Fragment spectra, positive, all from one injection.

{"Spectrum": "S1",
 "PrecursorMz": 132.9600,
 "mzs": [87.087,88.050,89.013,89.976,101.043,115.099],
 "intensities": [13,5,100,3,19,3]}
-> Reads as inorganic or metal-containing ion. This scan alone may not settle the call. tR 8.4 min.

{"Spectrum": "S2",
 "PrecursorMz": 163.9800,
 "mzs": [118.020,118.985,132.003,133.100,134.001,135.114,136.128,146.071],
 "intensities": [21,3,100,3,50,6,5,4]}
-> Reads as inorganic or metal-containing ion. This scan alone may not settle the call. tR 8.4 min.

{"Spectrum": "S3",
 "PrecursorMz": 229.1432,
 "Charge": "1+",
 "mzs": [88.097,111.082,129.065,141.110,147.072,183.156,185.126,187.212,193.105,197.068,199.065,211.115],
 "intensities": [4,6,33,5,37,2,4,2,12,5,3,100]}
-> Best ion formula, uncertain: C12H21O4+. This scan alone may not settle the call. Much of the strong signal is not assigned to this ion. tR 8.4 min.

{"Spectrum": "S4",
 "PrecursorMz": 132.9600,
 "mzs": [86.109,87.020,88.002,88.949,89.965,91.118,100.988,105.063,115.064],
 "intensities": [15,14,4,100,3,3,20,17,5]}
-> Reads as inorganic or metal-containing ion. tR 8.4 min.

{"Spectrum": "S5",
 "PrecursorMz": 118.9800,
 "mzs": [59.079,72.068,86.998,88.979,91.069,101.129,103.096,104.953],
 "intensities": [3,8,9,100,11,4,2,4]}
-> Reads as inorganic or metal-containing ion. This scan alone may not settle the call. tR 8.4 min.

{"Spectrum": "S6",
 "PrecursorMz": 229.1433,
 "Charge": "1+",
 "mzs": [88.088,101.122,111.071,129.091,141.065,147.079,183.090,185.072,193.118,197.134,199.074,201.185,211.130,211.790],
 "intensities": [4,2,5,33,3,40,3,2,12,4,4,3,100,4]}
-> Best ion formula, uncertain: C12H21O4+. This scan alone may not settle the call. tR 8.4 min.

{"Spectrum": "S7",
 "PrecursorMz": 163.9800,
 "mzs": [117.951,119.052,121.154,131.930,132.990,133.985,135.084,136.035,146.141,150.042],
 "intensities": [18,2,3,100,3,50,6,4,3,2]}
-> Reads as inorganic or metal-containing ion. This scan alone may not settle the call. tR 8.4 min.

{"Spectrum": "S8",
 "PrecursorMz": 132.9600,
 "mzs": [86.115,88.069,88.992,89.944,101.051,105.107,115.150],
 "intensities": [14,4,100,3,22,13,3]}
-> Reads as inorganic or metal-containing ion. This scan alone may not settle the call. tR 8.5 min.

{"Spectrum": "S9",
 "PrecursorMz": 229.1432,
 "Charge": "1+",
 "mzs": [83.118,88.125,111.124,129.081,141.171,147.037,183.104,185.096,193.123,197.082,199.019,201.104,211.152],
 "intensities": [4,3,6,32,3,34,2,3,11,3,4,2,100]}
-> Composition C12H21O4+; not identified further. This scan alone may not settle the call. Much of the strong signal is not assigned to this ion. tR 8.5 min.

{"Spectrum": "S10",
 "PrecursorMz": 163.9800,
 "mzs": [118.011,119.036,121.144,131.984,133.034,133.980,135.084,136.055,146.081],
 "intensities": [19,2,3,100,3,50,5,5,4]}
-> Reads as inorganic or metal-containing ion. This scan alone may not settle the call. tR 8.5 min.

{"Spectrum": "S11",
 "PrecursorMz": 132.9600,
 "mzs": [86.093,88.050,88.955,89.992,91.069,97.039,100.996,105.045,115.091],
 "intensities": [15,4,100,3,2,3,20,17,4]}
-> Reads as inorganic or metal-containing ion. This scan alone may not settle the call. tR 8.5 min.

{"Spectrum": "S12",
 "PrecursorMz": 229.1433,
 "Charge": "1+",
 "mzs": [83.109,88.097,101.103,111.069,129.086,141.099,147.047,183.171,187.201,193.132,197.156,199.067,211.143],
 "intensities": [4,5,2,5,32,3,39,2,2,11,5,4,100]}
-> Best ion formula, uncertain: C12H21O4+. This scan alone may not settle the call. Much of the strong signal is not assigned to this ion. tR 8.5 min.

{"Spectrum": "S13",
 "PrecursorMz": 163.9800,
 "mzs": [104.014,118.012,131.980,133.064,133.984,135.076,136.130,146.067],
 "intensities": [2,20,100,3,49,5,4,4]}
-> Reads as inorganic or metal-containing ion. This scan alone may not settle the call. tR 8.5 min.

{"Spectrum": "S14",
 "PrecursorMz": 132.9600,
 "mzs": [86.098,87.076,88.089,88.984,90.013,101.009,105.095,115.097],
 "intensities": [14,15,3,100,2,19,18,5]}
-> Reads as inorganic or metal-containing ion. This scan alone may not settle the call. tR 8.5 min.

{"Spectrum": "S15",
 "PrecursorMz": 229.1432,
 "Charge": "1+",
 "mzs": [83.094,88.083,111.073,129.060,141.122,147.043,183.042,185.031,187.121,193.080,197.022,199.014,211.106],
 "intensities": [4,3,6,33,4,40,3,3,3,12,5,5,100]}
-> Best ion formula, uncertain: C12H21O4+. This scan alone may not settle the call. Much of the strong signal is not assigned to this ion. tR 8.5 min.

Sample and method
Organism or sample type: Homo sapiens
MS platform: LTQ Orbitrap Velos (Thermo Scientific)
This injection: material: maternal plasma
Study: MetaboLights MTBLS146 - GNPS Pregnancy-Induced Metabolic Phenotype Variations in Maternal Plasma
Keywords: Homo sapiens
